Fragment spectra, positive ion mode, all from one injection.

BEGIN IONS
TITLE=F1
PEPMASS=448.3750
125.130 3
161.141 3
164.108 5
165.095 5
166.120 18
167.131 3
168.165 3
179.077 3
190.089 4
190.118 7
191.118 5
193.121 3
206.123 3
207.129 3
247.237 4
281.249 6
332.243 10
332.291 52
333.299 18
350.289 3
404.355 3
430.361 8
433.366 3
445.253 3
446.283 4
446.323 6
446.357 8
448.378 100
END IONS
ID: Low-mass fragments fit 161.141 C6H17N4O+. Tentative formulas, best first: C23H50N3O5+ 0.10. Retention time: 8.4 min.

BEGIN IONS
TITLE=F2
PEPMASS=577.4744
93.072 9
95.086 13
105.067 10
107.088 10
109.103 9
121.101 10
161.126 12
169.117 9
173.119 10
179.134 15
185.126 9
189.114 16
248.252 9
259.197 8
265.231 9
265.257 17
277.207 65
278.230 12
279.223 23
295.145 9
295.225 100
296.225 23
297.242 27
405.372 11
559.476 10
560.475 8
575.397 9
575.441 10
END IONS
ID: Best ion formula, uncertain: C36H65O5+. This scan alone may not settle the call. Some main peaks are unassigned, so the spectrum may be mixed. Retention time: 8.4 min.

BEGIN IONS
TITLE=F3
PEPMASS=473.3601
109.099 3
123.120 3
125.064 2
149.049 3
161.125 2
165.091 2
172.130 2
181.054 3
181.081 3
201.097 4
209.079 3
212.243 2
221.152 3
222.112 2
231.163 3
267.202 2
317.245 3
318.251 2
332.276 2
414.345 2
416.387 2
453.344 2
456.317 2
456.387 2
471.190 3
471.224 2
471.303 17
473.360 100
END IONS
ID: Best ion formula, uncertain: C28H50NaO4+. This ion alone may not settle the call. Retention time: 8.7 min.

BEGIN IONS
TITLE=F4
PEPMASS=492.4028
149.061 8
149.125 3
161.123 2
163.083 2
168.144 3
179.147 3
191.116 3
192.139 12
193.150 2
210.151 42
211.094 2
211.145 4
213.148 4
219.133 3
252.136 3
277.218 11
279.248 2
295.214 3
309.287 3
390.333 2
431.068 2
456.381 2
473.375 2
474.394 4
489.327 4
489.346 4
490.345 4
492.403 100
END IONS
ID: Tentative formulas, best first: C30H54NO4+ 0.87. If right, neutral C30H53NO4, [M+H]+. Assuming C30H54NO4+: assigned ions: 474.394 C30H52NO3+, 456.381 C30H50NO2+, 390.333 C25H44NO2+, 277.218 C18H29O2+, 213.148 C12H21O3+, 211.094 C11H15O4+, 210.151 C12H20NO2+, 192.139 C12H18NO+, 149.061 C9H9O2+. Retention time: 7.8 min.

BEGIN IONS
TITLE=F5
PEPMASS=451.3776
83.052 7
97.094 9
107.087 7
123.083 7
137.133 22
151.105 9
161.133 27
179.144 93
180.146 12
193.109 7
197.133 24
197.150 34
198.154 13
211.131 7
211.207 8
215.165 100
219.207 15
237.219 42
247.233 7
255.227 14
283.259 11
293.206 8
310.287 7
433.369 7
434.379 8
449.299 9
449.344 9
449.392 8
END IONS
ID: Best ion formula, uncertain: C28H51O4+. Confidence 0.79. Retention time: 8.6 min.
Peak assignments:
- 107.087 = C8H11+
- 137.133 = C10H17+
- 161.133 = C12H17+
- 179.144 = C12H19O+
- 197.133 = C15H17+
- 211.131 = C12H19O3+
- 211.207 = C14H27O+
- 215.165 = C12H23O3+
- 237.219 = C16H29O+
- 433.369 = C28H49O3+ loss of H2O

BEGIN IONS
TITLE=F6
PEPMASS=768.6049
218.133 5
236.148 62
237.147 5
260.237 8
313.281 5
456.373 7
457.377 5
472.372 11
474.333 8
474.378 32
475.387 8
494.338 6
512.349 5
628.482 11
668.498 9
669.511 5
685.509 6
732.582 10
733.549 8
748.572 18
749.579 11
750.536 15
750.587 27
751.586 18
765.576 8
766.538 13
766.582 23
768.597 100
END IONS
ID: Losses from the precursor: NH3 to 751.586, 2 H2O to 732.582. Retention time: 8.5 min.

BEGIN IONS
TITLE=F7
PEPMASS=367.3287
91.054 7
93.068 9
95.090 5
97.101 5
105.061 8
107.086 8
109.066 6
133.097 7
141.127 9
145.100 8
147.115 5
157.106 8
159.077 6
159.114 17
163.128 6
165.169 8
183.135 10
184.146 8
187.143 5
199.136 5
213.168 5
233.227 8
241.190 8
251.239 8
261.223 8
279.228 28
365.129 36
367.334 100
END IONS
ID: Low-mass fragments fit 107.086 C8H11+, 97.101 C7H13+. Retention time: 8.2 min.

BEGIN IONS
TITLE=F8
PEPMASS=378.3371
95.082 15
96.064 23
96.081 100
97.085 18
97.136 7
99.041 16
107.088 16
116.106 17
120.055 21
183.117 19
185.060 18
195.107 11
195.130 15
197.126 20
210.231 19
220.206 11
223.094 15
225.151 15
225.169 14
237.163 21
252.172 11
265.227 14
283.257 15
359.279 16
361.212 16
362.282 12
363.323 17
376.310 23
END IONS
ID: Tentative formulas, best first: C24H44NO2+ 0.11. Retention time: 8.0 min.

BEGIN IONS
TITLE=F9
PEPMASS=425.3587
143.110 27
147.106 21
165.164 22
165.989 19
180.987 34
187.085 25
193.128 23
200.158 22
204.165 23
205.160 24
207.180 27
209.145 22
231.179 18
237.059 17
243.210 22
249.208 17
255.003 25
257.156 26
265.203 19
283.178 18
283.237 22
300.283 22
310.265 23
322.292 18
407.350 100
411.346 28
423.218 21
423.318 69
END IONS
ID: Losses from the precursor: H2O to 407.350. Retention time: 8.5 min.

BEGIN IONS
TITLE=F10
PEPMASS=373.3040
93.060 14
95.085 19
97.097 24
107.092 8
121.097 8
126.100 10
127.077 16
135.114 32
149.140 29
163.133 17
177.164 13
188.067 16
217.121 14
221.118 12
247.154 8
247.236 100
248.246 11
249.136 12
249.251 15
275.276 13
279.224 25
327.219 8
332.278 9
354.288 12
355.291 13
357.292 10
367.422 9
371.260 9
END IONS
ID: Losses from the precursor: H2O to 355.291. Low-mass fragments fit 149.140 C5H17N4O+, 127.077 C7H11O2+. Tentative formulas, best first: C20H41N2O4+ 0.49. Retention time: 8.1 min.

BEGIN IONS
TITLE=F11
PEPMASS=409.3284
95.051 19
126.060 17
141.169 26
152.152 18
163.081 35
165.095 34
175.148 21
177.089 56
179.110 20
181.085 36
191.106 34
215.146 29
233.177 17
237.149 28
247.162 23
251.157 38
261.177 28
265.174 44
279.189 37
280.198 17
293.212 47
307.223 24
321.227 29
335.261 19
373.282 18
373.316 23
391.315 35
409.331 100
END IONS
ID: Low-mass fragments fit 95.051 C6H7O+. Retention time: 7.8 min.

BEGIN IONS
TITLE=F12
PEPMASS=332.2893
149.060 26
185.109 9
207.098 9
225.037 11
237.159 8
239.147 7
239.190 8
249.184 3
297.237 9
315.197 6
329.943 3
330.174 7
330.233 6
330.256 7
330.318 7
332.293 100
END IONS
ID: Best ion formula, uncertain: C20H39NNaO+. This ion alone may not settle the call. Retention time: 8.0 min.

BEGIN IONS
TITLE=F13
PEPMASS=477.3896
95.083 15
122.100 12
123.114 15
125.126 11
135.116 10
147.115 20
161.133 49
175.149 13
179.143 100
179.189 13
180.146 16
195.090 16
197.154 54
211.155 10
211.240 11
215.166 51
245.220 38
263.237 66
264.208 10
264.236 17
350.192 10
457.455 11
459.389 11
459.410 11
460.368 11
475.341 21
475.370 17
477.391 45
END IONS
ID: Best ion formula, uncertain: C30H53O4+. Confidence 0.71. Retention time: 7.8 min.
Peak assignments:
- 135.116 = C10H15+
- 147.115 = C11H15+
- 161.133 = C12H17+
- 175.149 = C13H19+
- 179.143 = C12H19O+
- 197.154 = C12H21O2+
- 211.240 = C15H31+
- 215.166 = C12H23O3+
- 263.237 = C18H31O+
- 477.391 = C30H53O4+ precursor

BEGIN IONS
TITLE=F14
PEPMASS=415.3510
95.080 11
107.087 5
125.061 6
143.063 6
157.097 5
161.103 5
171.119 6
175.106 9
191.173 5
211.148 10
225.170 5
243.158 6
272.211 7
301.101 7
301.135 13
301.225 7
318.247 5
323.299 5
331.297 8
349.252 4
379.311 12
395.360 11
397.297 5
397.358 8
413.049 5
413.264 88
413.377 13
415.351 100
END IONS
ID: Low-mass fragments fit 125.061 C7H9O2+, 107.087 C8H11+. Retention time: 8.4 min.

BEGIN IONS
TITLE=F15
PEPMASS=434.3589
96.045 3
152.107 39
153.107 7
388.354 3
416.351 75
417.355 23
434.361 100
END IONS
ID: Best ion formula, uncertain: C27H48NO3+. Confidence 0.53. Retention time: 7.7 min.
Peak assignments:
- 96.045 = C5H6NO+
- 152.107 = C9H14NO+
- 388.354 = C26H46NO+ loss of CH2O2
- 416.351 = C27H46NO2+ loss of H2O
- 434.361 = C27H48NO3+ precursor

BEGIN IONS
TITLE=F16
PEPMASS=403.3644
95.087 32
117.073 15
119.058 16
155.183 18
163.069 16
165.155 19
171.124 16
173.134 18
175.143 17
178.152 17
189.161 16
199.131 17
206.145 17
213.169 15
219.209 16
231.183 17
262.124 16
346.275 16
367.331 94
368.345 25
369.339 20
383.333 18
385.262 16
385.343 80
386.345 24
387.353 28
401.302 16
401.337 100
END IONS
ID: Low-mass fragments fit 95.087 C7H11+. Retention time: 8.6 min.

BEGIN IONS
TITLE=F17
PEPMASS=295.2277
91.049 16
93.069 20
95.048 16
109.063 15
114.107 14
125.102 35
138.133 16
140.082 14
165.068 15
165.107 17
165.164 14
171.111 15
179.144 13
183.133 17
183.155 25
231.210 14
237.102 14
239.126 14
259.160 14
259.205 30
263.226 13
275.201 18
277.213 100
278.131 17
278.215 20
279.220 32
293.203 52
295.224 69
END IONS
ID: Best ion formula, uncertain: C18H31O3+. Some main peaks are unassigned, so the spectrum may be mixed. Retention time: 8.5 min.

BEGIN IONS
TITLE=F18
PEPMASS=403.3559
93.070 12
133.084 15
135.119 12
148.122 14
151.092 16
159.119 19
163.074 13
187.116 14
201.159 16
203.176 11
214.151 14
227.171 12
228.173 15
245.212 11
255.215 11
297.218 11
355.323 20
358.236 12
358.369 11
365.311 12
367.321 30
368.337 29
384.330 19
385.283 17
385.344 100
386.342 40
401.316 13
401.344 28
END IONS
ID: Best ion formula, uncertain: C27H47O2+. Some main peaks are unassigned, so the spectrum may be mixed. Retention time: 8.6 min.

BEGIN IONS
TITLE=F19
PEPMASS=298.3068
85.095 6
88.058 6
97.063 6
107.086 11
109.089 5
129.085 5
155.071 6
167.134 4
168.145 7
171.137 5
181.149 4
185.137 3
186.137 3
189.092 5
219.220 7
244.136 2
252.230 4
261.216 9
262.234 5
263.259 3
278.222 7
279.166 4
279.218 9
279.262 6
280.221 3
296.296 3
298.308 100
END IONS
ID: Best ion formula, uncertain: C19H40NO+. This scan alone may not settle the call. Retention time: 8.0 min.

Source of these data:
Source given for the study: environmental samples
MS platform: maXis
Setting: temperate forest facility
Treatment: cadaver decomposition
Material: soil swab near human cadaver
Method: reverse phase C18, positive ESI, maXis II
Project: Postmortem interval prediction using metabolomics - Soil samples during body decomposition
